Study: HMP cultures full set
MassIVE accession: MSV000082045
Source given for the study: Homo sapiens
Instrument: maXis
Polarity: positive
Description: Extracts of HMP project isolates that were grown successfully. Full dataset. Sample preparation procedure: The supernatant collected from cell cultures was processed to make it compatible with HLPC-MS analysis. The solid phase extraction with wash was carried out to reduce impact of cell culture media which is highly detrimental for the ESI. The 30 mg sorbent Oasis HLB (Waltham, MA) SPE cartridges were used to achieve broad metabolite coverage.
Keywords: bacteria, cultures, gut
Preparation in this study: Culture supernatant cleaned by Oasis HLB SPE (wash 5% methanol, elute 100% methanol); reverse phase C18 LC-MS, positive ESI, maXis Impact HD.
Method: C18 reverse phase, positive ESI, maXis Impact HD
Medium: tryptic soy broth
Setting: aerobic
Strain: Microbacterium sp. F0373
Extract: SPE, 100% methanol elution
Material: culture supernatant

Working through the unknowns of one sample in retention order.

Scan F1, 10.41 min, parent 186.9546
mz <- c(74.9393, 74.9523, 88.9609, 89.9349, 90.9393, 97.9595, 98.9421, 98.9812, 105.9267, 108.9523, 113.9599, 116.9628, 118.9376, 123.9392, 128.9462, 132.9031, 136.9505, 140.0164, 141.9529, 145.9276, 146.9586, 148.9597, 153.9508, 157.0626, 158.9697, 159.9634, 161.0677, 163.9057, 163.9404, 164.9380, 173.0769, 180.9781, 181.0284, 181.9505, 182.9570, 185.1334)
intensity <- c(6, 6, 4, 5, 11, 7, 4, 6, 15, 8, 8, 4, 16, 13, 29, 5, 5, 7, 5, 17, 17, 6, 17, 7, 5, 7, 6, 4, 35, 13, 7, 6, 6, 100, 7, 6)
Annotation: Likely inorganic or metal-containing ion. A better scan would help confirm this. Confidence 0.72.

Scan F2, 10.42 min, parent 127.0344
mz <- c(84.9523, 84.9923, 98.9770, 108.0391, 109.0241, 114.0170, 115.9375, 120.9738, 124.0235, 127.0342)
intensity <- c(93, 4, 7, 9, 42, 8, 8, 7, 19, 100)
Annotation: Mass differences fit H2O to 109.0241.

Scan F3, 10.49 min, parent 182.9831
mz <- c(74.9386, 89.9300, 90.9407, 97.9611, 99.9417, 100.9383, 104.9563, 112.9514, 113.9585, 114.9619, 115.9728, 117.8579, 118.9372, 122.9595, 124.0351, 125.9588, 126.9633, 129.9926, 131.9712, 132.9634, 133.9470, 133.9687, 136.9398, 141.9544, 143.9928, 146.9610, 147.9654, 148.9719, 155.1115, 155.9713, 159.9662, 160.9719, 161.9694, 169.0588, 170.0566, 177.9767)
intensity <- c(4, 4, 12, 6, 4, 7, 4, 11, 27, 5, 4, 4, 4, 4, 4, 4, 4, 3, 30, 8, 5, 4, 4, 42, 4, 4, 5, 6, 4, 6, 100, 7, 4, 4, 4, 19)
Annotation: Likely inorganic or metal-containing ion. Confidence 0.80.

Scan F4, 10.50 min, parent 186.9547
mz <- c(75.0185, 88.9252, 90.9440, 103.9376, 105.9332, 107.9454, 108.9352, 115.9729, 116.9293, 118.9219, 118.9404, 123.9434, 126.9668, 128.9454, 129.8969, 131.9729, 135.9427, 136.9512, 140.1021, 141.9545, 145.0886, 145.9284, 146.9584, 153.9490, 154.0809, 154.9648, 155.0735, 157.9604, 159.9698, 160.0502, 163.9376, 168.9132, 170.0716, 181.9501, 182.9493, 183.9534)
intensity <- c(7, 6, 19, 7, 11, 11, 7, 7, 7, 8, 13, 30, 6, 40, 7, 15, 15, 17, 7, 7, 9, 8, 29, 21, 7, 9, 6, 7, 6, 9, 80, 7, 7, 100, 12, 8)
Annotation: Likely inorganic or metal-containing ion. A better scan would help confirm this. Confidence 0.77.

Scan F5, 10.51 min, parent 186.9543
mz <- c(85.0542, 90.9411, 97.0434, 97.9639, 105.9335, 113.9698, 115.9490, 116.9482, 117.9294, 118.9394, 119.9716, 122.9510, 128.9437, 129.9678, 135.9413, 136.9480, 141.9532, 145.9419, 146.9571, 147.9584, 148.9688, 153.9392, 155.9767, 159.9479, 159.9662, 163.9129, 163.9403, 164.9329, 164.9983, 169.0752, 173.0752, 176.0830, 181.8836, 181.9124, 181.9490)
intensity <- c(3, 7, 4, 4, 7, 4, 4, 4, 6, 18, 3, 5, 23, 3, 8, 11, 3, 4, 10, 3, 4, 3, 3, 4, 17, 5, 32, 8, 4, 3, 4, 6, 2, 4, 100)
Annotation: Likely inorganic or metal-containing ion. A better scan would help confirm this. Confidence 0.74.

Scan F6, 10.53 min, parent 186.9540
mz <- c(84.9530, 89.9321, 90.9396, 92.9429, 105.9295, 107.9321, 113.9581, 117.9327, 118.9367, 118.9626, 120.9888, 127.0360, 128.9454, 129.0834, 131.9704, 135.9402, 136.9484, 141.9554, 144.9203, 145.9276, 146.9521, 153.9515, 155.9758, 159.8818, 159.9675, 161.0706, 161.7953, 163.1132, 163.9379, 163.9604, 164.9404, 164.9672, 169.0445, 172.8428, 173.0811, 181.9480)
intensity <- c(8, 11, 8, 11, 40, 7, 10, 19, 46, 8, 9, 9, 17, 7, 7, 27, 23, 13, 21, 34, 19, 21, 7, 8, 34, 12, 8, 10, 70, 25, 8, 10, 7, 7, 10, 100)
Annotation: Likely inorganic or metal-containing ion. A better scan would help confirm this. Confidence 0.73.

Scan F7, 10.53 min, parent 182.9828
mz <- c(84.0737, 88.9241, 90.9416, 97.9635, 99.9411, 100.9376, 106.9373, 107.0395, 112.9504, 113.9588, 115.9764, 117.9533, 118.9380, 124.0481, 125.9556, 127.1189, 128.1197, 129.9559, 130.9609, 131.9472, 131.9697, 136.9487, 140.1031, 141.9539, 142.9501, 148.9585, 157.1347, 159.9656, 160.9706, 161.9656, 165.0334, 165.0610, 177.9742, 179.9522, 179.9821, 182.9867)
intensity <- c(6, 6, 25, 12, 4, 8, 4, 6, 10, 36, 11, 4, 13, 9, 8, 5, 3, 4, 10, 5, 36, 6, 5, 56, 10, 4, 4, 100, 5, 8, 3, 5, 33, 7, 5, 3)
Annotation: Likely inorganic or metal-containing ion. Confidence 0.80.

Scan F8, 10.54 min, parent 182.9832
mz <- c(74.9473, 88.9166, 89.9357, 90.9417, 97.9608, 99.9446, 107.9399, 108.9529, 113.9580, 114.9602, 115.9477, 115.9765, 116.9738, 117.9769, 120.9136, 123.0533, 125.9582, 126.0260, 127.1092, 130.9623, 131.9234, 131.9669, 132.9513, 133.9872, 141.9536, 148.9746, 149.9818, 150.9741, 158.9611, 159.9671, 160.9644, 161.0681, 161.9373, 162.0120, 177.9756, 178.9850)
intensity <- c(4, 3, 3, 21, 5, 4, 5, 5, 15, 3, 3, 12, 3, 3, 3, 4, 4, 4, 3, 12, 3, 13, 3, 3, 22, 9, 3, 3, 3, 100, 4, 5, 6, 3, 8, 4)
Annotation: Likely inorganic or metal-containing ion. Confidence 0.80.

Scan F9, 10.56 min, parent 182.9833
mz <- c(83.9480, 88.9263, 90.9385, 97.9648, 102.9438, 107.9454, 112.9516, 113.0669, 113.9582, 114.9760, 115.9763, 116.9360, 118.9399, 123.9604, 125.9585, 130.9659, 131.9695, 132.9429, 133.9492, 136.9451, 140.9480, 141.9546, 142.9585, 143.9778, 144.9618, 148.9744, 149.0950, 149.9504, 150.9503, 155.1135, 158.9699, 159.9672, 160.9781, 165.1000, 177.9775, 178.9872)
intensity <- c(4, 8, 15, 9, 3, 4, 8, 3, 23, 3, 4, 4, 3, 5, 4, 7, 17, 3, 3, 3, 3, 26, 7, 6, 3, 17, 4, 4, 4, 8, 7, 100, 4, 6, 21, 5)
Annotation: Likely inorganic or metal-containing ion. Confidence 0.80.

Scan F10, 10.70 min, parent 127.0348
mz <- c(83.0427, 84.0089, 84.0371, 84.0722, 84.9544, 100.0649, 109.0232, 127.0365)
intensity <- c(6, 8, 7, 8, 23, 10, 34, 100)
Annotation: Mass differences fit H2O to 109.0232.

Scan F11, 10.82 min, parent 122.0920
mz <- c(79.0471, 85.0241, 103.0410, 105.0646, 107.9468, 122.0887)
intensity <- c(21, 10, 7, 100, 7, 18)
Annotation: Mass differences fit NH3 to 105.0646. Ranked ion formulas (unconfirmed): C3H12N3O2+, score 0.71. Top candidate: [M+H]+ of C3H11N3O2.

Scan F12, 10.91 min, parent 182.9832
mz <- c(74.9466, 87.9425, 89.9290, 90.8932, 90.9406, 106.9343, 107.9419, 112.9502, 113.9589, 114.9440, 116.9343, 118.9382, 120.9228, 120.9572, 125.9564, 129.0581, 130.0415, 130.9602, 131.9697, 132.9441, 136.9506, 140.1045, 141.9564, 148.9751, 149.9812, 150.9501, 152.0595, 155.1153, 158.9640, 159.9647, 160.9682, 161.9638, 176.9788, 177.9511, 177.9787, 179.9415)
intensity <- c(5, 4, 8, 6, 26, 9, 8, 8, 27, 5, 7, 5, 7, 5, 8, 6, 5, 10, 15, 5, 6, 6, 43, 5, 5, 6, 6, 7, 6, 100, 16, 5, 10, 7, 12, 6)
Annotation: Likely inorganic or metal-containing ion. Confidence 0.80.

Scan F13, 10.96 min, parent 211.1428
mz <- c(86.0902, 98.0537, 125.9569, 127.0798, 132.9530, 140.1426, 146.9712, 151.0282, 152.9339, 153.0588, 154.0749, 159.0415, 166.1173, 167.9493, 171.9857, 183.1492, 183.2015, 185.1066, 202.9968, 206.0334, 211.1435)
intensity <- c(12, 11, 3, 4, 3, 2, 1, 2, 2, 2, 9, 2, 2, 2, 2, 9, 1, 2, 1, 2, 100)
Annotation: Composition C11H19N2O2+; not identified further. A better scan would help confirm this.

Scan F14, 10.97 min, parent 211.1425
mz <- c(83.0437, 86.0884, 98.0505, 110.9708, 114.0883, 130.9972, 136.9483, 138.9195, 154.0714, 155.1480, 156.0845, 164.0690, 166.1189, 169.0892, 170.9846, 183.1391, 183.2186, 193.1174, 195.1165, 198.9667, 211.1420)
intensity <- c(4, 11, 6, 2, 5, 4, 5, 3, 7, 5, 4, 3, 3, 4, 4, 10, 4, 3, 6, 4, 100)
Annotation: Composition C11H19N2O2+; not identified further. A better scan would help confirm this.

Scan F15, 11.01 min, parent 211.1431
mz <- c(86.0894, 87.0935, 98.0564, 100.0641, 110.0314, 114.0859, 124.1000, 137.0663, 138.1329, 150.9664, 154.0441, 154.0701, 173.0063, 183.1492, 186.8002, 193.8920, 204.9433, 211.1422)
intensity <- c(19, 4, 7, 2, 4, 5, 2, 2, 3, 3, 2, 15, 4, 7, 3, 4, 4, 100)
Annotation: Ion formula probably C11H19N2O2+.

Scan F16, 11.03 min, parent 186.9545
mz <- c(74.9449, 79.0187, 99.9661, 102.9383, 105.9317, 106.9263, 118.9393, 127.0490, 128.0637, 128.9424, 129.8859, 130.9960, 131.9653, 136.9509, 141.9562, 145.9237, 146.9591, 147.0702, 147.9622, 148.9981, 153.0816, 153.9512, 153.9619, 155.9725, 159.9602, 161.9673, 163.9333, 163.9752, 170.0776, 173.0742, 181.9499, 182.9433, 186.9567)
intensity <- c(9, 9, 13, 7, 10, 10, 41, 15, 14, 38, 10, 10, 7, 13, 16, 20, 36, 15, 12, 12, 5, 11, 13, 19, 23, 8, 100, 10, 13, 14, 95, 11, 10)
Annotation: Likely inorganic or metal-containing ion. A better scan would help confirm this. Confidence 0.71.
